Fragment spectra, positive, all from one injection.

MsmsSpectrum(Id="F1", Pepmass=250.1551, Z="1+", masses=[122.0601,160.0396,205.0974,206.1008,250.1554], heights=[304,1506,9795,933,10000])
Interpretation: Ion formula probably C13H20N3O2+. (p = 0.64). Retention 2.7 min.
Peak assignments: 250.1554 precursor | 205.0974 C11H13N2O2+ (C2H7N lost)

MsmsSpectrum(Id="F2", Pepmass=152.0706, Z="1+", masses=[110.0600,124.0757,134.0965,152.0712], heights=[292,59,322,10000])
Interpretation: Likely formula C8H9NO2 ([M+H]+, ion C8H10NO2+). (p = 0.89). Retention 2.7 min.
Structure candidates for C8H9NO2 [M+H]+, most likely first: Acetaminophen, CC(=O)Nc1ccc(O)cc1 0.14 | N-(oxepin-2-yl)acetamide, CC(=O)NC1=CC=CC=CO1 0.03 | 5-methylidene-4,6-dihydro-2H-cyclopenta[c]pyrrole-1,3-diol, C=C1Cc2c(O)[nH]c(O)c2C1 0.03 | something else 0.80
Peak assignments: 152.0712 precursor | 124.0757 C7H10NO+ (CO lost) | 110.0600 C6H8NO+ (C2H2O lost)

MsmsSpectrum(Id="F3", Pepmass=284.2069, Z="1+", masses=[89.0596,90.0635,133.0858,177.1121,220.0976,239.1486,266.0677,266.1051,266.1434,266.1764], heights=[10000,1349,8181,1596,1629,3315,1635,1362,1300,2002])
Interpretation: Likely formula C12H26O6 ([M+NH4]+, ion C12H30NO6+). (p = 0.87). Retention 2.7 min.
Structure candidates for C12H26O6 [M+NH4]+, most likely first: 3,6,9,12,15-Pentaoxaheptadecan-1-ol, CCOCCOCCOCCOCCOCCO 0.41 | something else 0.59
Peak assignments: 239.1486 C10H23O6+ (C2H7N lost) | 133.0858 C6H13O3+ (C6H17NO3 lost) | 89.0596 C4H9O2+ (C8H21NO4 lost)

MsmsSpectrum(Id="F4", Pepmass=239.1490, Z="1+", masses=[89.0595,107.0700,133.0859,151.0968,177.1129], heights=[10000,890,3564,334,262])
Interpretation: [M+H]+ of C10H22O6, probably pentaethylene glycol, OCCOCCOCCOCCOCCO. Likely class: Organooxygen compounds. (p = 0.83). Retention 2.7 min.
Structure candidates for C10H22O6 [M+H]+, most likely first: pentaethylene glycol, OCCOCCOCCOCCOCCO 0.83 | something else 0.17
Peak assignments: 133.0859 C6H13O3+ from *CCOCCOCCO | 107.0700 C4H11O3+ from *OCCOCCO | 89.0595 C4H9O2+ from *CCOCCO

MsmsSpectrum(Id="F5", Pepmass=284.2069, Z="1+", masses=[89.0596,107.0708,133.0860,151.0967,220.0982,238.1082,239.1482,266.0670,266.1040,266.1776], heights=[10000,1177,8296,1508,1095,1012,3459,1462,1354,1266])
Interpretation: Likely formula C12H26O6 ([M+NH4]+, ion C12H30NO6+). Likely class: Organooxygen compounds. (p = 0.89). Retention 2.7 min.
Structure candidates for C12H26O6 [M+NH4]+, most likely first: 3,6,9,12,15-Pentaoxaheptadecan-1-ol, CCOCCOCCOCCOCCOCCO 0.41 | something else 0.59
Peak assignments: 239.1482 C10H23O6+ (C2H7N lost) | 151.0967 C6H15O4+ (C6H15NO2 lost) | 133.0860 C6H13O3+ (C6H17NO3 lost) | 107.0708 C4H11O3+ (C8H19NO3 lost) | 89.0596 C4H9O2+ (C8H21NO4 lost)

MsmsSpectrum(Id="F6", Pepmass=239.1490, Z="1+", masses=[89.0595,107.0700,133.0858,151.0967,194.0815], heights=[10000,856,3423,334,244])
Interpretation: [M+H]+ of C10H22O6, probably pentaethylene glycol, OCCOCCOCCOCCOCCO. Likely class: Organooxygen compounds. (p = 0.89). Retention 2.8 min.
Structure candidates for C10H22O6 [M+H]+, most likely first: pentaethylene glycol, OCCOCCOCCOCCOCCO 0.89 | something else 0.11
Peak assignments: 133.0858 C6H13O3+ from *CCOCCOCCO | 107.0700 C4H11O3+ from *OCCOCCO | 89.0595 C4H9O2+ from *CCOCCO

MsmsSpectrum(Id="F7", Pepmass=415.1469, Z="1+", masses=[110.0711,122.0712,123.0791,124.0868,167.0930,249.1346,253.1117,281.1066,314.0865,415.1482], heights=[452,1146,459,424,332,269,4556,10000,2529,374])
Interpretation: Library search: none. Formula candidates: C17H27N4O4S2+, score 0.35. Fragments with one fitting formula: 122.0712 C6H8N3+. Retention 2.8 min.

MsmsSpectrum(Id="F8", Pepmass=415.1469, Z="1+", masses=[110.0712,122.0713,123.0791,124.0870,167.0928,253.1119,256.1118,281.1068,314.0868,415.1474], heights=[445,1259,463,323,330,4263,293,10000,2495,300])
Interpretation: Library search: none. Formula candidates: C17H27N4O4S2+, score 0.28. Fragments with one fitting formula: 122.0713 C6H8N3+. Retention 2.8 min.

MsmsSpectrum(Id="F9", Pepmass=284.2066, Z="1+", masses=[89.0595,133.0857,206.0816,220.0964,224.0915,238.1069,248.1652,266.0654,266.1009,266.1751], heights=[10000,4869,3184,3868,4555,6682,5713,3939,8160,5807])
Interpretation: Ion formula C12H30NO6+; adduct and structure open. This scan alone may not settle the call. Retention 2.9 min.

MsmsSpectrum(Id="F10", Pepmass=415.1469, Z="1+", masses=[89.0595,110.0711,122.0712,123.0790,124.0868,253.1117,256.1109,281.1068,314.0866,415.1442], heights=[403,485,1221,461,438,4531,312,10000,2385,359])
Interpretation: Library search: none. Formula candidates: C17H27N4O4S2+, score 0.31. Fragments with one fitting formula: 122.0712 C6H8N3+. Retention 2.9 min.

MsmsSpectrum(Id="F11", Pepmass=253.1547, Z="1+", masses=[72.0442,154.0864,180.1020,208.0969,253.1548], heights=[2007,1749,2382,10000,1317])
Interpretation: Likely formula C13H20N2O3 ([M+H]+, ion C13H21N2O3+). (p = 0.76). Retention 3.0 min.
Structure candidates for C13H20N2O3 [M+H]+, most likely first: COc1ccc(OC(=O)N(C)C)c(CN(C)C)c1 0.06 | COc1ccc(CN(C)C)c(OC(=O)N(C)C)c1 0.04 | something else 0.90
Peak assignments: 253.1548 precursor | 208.0969 C11H14NO3+ (C2H7N lost) | 180.1020 C10H14NO2+ (C3H7NO lost) | 154.0864 C8H12NO2+ (C5H9NO lost) | 72.0442 C3H6NO+ (C10H15NO2 lost)

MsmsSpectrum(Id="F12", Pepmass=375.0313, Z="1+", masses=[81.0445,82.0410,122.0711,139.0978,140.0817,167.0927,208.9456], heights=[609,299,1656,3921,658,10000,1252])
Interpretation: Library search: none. Formula candidates: C9H13N4NaO9P+, score 0.58; C16H12ClN4O3S+, score 0.12. If right, neutral C9H13N4O9P, [M+Na]+. If C9H13N4NaO9P+: peaks explained: 208.9456 C2H3NaO8P+, 167.0927 C7H11N4O+, 140.0817 C6H10N3O+, 139.0978 C6H11N4+, 122.0711 C6H8N3+, 81.0445 C4H5N2+. Retention 3.0 min.

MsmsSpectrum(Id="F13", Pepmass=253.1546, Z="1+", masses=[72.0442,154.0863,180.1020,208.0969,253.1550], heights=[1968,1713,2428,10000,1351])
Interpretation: Likely formula C13H20N2O3 ([M+H]+, ion C13H21N2O3+). (p = 0.76). Retention 3.0 min.
Structure candidates for C13H20N2O3 [M+H]+, most likely first: COc1ccc(OC(=O)N(C)C)c(CN(C)C)c1 0.06 | COc1ccc(CN(C)C)c(OC(=O)N(C)C)c1 0.04 | something else 0.90
Peak assignments: 253.1550 precursor | 208.0969 C11H14NO3+ (C2H7N lost) | 180.1020 C10H14NO2+ (C3H7NO lost) | 154.0863 C8H12NO2+ (C5H9NO lost) | 72.0442 C3H6NO+ (C10H15NO2 lost)

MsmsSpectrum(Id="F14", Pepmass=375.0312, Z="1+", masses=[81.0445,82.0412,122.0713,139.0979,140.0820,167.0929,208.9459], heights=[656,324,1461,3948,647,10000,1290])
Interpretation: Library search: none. Formula candidates: C9H13N4NaO9P+, score 0.62; C16H12ClN4O3S+, score 0.09. If right, neutral C9H13N4O9P, [M+Na]+. If C9H13N4NaO9P+: fragment formulas: 208.9459 C2H3NaO8P+, 167.0929 C7H11N4O+, 140.0820 C6H10N3O+, 139.0979 C6H11N4+, 122.0713 C6H8N3+, 81.0445 C4H5N2+. Retention 3.0 min.

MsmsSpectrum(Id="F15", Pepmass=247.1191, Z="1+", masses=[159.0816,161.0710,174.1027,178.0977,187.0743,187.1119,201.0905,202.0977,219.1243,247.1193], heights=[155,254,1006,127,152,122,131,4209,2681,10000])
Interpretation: Likely formula C12H14N4O2 ([M+H]+, ion C12H15N4O2+). (p = 0.75). Retention 3.0 min.
Peak assignments: 247.1193 precursor | 219.1243 C11H15N4O+ (CO lost) | 202.0977 C11H12N3O+ (CH3NO lost) | 174.1027 C10H12N3+ (C2H3NO2 lost) | 161.0710 C9H9N2O+ (C3H6N2O lost)

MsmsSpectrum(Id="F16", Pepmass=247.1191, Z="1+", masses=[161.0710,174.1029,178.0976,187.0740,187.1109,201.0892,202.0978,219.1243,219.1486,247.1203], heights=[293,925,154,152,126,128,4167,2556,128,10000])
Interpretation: Likely formula C12H14N4O2 ([M+H]+, ion C12H15N4O2+). (p = 0.75). Retention 3.1 min.
Peak assignments: 247.1203 precursor | 219.1243 C11H15N4O+ (CO lost) | 202.0978 C11H12N3O+ (CH3NO lost) | 174.1029 C10H12N3+ (C2H3NO2 lost) | 161.0710 C9H9N2O+ (C3H6N2O lost)

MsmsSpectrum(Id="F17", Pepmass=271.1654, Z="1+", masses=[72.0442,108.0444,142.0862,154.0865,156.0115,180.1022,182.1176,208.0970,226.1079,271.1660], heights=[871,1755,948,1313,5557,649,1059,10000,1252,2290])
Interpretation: Ion formula probably C13H23N2O4+. This scan alone may not settle the call. (p = 0.88). Retention 3.1 min.
Structure candidates for C13H22N2O4 [M+H]+, most likely first: 2,4-diacetyl-N,N'-diethylpentanediamide, CCNC(=O)C(CC(C(C)=O)C(=O)NCC)C(C)=O 0.05 | CN(C)C(=O)CC(=O)CCCC(=O)CC(=O)N(C)C (in silico) 0.05 | something else 0.90
Peak assignments: 271.1660 precursor | 226.1079 C11H16NO4+ (C2H7N lost) | 208.0970 C11H14NO3+ (C2H9NO lost) | 182.1176 C10H16NO2+ (C3H7NO2 lost) | 180.1022 C10H14NO2+ (C3H9NO2 lost) | 154.0865 C8H12NO2+ (C5H11NO2 lost) | 142.0862 C7H12NO2+ (C6H11NO2 lost) | 108.0444 C6H6NO+ (C7H17NO3 lost) | 72.0442 C3H6NO+ (C10H17NO3 lost)

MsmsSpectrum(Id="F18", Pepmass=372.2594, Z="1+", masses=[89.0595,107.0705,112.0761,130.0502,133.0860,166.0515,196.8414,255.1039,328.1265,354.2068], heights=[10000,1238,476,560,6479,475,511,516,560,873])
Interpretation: Likely formula C16H34O8 ([M+NH4]+, ion C16H38NO8+). This scan alone may not settle the call. (p = 0.86). Retention 3.1 min.
Structure candidates for C16H34O8 [M+NH4]+, most likely first: CCOCCOCCOCCOCCOCCOCCOCCO 0.10 | something else 0.90
Peak assignments: 133.0860 C6H13O3+ | 107.0705 C4H11O3+ | 89.0595 C4H9O2+

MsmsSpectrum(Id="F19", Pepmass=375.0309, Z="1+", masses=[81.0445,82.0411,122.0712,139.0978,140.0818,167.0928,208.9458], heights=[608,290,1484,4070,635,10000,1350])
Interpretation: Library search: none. Formula candidates: C9H13N4NaO9P+, score 0.36. Fragments with one fitting formula: 167.0928 C7H11N4O+, 140.0818 C6H10N3O+, 139.0978 C6H11N4+, 122.0712 C6H8N3+, 81.0445 C4H5N2+. Retention 3.2 min.

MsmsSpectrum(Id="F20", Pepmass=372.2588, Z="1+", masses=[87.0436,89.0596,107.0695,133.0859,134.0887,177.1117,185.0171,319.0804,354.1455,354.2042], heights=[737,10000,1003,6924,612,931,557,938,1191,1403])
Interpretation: Ion formula probably C16H38NO8+. This scan alone may not settle the call. (p = 0.71). Retention 3.2 min.
Structure candidates for C16H34O8 [M+NH4]+, most likely first: CCOCCOCCOCCOCCOCCOCCOCCO 0.12 | something else 0.88
Peak assignments: 177.1117 C8H17O4+ (C8H21NO4 lost) | 133.0859 C6H13O3+ | 107.0695 C4H11O3+ | 89.0596 C4H9O2+ | 87.0436 C4H7O2+

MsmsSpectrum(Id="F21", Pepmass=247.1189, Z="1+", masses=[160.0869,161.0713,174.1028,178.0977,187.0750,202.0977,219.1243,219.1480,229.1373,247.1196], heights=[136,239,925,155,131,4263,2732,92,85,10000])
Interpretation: Likely formula C12H14N4O2 ([M+H]+, ion C12H15N4O2+). (p = 0.76). Retention 3.2 min.
Peak assignments: 247.1196 precursor | 219.1243 C11H15N4O+ (CO lost) | 202.0977 C11H12N3O+ (CH3NO lost) | 174.1028 C10H12N3+ (C2H3NO2 lost) | 161.0713 C9H9N2O+ (C3H6N2O lost)

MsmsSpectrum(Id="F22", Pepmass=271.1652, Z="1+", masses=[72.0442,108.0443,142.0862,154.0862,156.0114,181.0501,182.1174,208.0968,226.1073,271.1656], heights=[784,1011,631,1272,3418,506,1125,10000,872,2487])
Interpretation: Ion formula probably C13H23N2O4+. This scan alone may not settle the call. (p = 0.90). Retention 3.2 min.
Structure candidates for C13H22N2O4 [M+H]+, most likely first: 2,4-diacetyl-N,N'-diethylpentanediamide, CCNC(=O)C(CC(C(C)=O)C(=O)NCC)C(C)=O 0.05 | CN(C)C(=O)CC(=O)CCCC(=O)CC(=O)N(C)C (in silico) 0.05 | something else 0.90
Peak assignments: 271.1656 precursor | 226.1073 C11H16NO4+ (C2H7N lost) | 208.0968 C11H14NO3+ (C2H9NO lost) | 182.1174 C10H16NO2+ (C3H7NO2 lost) | 154.0862 C8H12NO2+ (C5H11NO2 lost) | 142.0862 C7H12NO2+ (C6H11NO2 lost) | 108.0443 C6H6NO+ (C7H17NO3 lost) | 72.0442 C3H6NO+ (C10H17NO3 lost)

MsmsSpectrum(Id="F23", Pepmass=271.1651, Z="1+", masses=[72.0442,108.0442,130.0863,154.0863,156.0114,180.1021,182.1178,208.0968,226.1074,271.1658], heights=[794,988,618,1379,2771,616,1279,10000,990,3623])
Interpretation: Ion formula probably C13H23N2O4+. This scan alone may not settle the call. (p = 0.82). Retention 3.3 min.
Peak assignments: 271.1658 precursor | 226.1074 C11H16NO4+ (C2H7N lost) | 208.0968 C11H14NO3+ (C2H9NO lost) | 182.1178 C10H16NO2+ (C3H7NO2 lost) | 180.1021 C10H14NO2+ (C3H9NO2 lost) | 154.0863 C8H12NO2+ (C5H11NO2 lost) | 130.0863 C6H12NO2+ (C7H11NO2 lost) | 108.0442 C6H6NO+ (C7H17NO3 lost) | 72.0442 C3H6NO+ (C10H17NO3 lost)

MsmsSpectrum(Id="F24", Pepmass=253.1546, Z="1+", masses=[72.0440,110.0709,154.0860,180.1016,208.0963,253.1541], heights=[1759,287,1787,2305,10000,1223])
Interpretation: Likely formula C13H20N2O3 ([M+H]+, ion C13H21N2O3+). (p = 0.76). Retention 3.3 min.
Structure candidates for C13H20N2O3 [M+H]+, most likely first: COc1ccc(OC(=O)N(C)C)c(CN(C)C)c1 0.06 | COc1ccc(CN(C)C)c(OC(=O)N(C)C)c1 0.04 | something else 0.90
Peak assignments: 253.1541 precursor | 208.0963 C11H14NO3+ (C2H7N lost) | 180.1016 C10H14NO2+ (C3H7NO lost) | 154.0860 C8H12NO2+ (C5H9NO lost) | 72.0440 C3H6NO+ (C10H15NO2 lost)

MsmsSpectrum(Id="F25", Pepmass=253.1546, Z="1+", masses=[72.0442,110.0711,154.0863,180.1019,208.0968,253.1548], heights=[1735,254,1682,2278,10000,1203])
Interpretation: Likely formula C13H20N2O3 ([M+H]+, ion C13H21N2O3+). (p = 0.76). Retention 3.3 min.
Structure candidates for C13H20N2O3 [M+H]+, most likely first: COc1ccc(OC(=O)N(C)C)c(CN(C)C)c1 0.06 | COc1ccc(CN(C)C)c(OC(=O)N(C)C)c1 0.04 | something else 0.90
Peak assignments: 253.1548 precursor | 208.0968 C11H14NO3+ (C2H7N lost) | 180.1019 C10H14NO2+ (C3H7NO lost) | 154.0863 C8H12NO2+ (C5H9NO lost) | 72.0442 C3H6NO+ (C10H15NO2 lost)

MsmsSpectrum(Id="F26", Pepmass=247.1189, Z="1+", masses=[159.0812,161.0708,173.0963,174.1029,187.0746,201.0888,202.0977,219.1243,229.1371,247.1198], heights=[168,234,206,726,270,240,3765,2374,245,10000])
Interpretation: Likely formula C12H14N4O2 ([M+H]+, ion C12H15N4O2+). (p = 0.74). Retention 3.3 min.
Peak assignments: 247.1198 precursor | 219.1243 C11H15N4O+ (CO lost) | 202.0977 C11H12N3O+ (CH3NO lost) | 174.1029 C10H12N3+ (C2H3NO2 lost) | 161.0708 C9H9N2O+ (C3H6N2O lost)

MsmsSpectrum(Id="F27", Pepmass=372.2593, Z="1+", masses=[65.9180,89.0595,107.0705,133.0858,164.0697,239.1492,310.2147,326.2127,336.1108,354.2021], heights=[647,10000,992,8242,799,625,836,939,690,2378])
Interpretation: Likely formula C16H34O8 ([M+NH4]+, ion C16H38NO8+). Likely class: Organooxygen compounds. This scan alone may not settle the call. (p = 0.86). Retention 3.4 min.
Structure candidates for C16H34O8 [M+NH4]+, most likely first: CCOCCOCCOCCOCCOCCOCCOCCO 0.42 | OCCOCCOCCOCCCCOCCOCCOCCO 0.04 | something else 0.54
Peak assignments: 239.1492 C10H23O6+ (C6H15NO2 lost) | 164.0697 C9H10NO2+ | 133.0858 C6H13O3+ | 107.0705 C4H11O3+ | 89.0595 C4H9O2+

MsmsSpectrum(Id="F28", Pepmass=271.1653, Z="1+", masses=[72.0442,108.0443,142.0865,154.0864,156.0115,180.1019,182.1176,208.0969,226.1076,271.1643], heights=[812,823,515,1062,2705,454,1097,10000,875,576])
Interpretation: Likely formula C13H22N2O4 ([M+H]+, ion C13H23N2O4+). This scan alone may not settle the call. (p = 0.71). Retention 3.4 min.
Peak assignments: 271.1643 precursor | 226.1076 C11H16NO4+ (C2H7N lost) | 208.0969 C11H14NO3+ (C2H9NO lost) | 182.1176 C10H16NO2+ (C3H7NO2 lost) | 180.1019 C10H14NO2+ (C3H9NO2 lost) | 154.0864 C8H12NO2+ (C5H11NO2 lost) | 142.0865 C7H12NO2+ (C6H11NO2 lost) | 108.0443 C6H6NO+ (C7H17NO3 lost) | 72.0442 C3H6NO+ (C10H17NO3 lost)

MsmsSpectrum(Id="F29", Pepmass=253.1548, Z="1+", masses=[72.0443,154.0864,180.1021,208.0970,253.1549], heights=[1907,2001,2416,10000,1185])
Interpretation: Likely formula C13H20N2O3 ([M+H]+, ion C13H21N2O3+). (p = 0.76). Retention 3.4 min.
Structure candidates for C13H20N2O3 [M+H]+, most likely first: COc1ccc(OC(=O)N(C)C)c(CN(C)C)c1 0.06 | COc1ccc(CN(C)C)c(OC(=O)N(C)C)c1 0.04 | something else 0.90
Peak assignments: 253.1549 precursor | 208.0970 C11H14NO3+ (C2H7N lost) | 180.1021 C10H14NO2+ (C3H7NO lost) | 154.0864 C8H12NO2+ (C5H9NO lost) | 72.0443 C3H6NO+ (C10H15NO2 lost)

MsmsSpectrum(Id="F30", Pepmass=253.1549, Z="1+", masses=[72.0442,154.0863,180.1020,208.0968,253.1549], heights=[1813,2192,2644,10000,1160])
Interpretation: Likely formula C13H20N2O3 ([M+H]+, ion C13H21N2O3+). (p = 0.76). Retention 3.5 min.
Structure candidates for C13H20N2O3 [M+H]+, most likely first: COc1ccc(OC(=O)N(C)C)c(CN(C)C)c1 0.06 | COc1ccc(CN(C)C)c(OC(=O)N(C)C)c1 0.04 | something else 0.90
Peak assignments: 253.1549 precursor | 208.0968 C11H14NO3+ (C2H7N lost) | 180.1020 C10H14NO2+ (C3H7NO lost) | 154.0863 C8H12NO2+ (C5H9NO lost) | 72.0442 C3H6NO+ (C10H15NO2 lost)

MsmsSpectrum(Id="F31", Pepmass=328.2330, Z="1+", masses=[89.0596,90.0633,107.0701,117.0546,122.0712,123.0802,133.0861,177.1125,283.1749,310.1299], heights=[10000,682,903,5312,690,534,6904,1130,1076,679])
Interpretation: Likely formula C14H30O7 ([M+NH4]+, ion C14H34NO7+). Likely class: Organooxygen compounds. (p = 0.89). Retention 3.5 min.
Structure candidates for C14H30O7 [M+NH4]+, most likely first: CCOCCOCCOCCOCCOCCOCCO 0.48 | CCC(O)COCCOCCOCCOCCOCCO 0.03 | something else 0.49
Peak assignments: 283.1749 C12H27O7+ (C2H7N lost) | 177.1125 C8H17O4+ (C6H17NO3 lost) | 133.0861 C6H13O3+ (C8H21NO4 lost) | 123.0802 C8H11O+ | 117.0546 C5H9O3+ | 107.0701 C4H11O3+ | 89.0596 C4H9O2+

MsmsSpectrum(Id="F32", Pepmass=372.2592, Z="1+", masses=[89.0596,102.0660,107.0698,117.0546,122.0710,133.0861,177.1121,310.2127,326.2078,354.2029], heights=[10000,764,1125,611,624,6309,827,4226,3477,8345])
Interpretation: Likely formula C16H34O8 ([M+NH4]+, ion C16H38NO8+). This scan alone may not settle the call. (p = 0.86). Retention 3.5 min.
Structure candidates for C16H34O8 [M+NH4]+, most likely first: CCOCCOCCOCCOCCOCCOCCOCCO 0.10 | something else 0.90
Peak assignments: 177.1121 C8H17O4+ (C8H21NO4 lost) | 133.0861 C6H13O3+ | 117.0546 C5H9O3+ | 107.0698 C4H11O3+ | 89.0596 C4H9O2+

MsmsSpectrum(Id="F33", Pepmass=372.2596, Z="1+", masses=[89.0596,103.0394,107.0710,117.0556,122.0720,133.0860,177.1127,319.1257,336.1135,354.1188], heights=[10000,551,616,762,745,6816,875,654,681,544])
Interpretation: Likely formula C16H34O8 ([M+NH4]+, ion C16H38NO8+). (p = 0.89). Retention 3.6 min.
Peak assignments: 177.1127 C8H17O4+ (C8H21NO4 lost) | 133.0860 C6H13O3+ | 117.0556 C5H9O3+ | 107.0710 C4H11O3+ | 103.0394 C4H7O3+ | 89.0596 C4H9O2+

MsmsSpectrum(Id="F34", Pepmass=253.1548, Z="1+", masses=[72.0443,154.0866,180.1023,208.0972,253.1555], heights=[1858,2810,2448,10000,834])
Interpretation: Likely formula C13H20N2O3 ([M+H]+, ion C13H21N2O3+). (p = 0.76). Retention 3.6 min.
Structure candidates for C13H20N2O3 [M+H]+, most likely first: COc1ccc(OC(=O)N(C)C)c(CN(C)C)c1 0.06 | COc1ccc(CN(C)C)c(OC(=O)N(C)C)c1 0.04 | something else 0.90
Peak assignments: 253.1555 precursor | 208.0972 C11H14NO3+ (C2H7N lost) | 180.1023 C10H14NO2+ (C3H7NO lost) | 154.0866 C8H12NO2+ (C5H9NO lost) | 72.0443 C3H6NO+ (C10H15NO2 lost)

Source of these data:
Source given for the study: environmental samples
MS platform: Q Exactive
Preparation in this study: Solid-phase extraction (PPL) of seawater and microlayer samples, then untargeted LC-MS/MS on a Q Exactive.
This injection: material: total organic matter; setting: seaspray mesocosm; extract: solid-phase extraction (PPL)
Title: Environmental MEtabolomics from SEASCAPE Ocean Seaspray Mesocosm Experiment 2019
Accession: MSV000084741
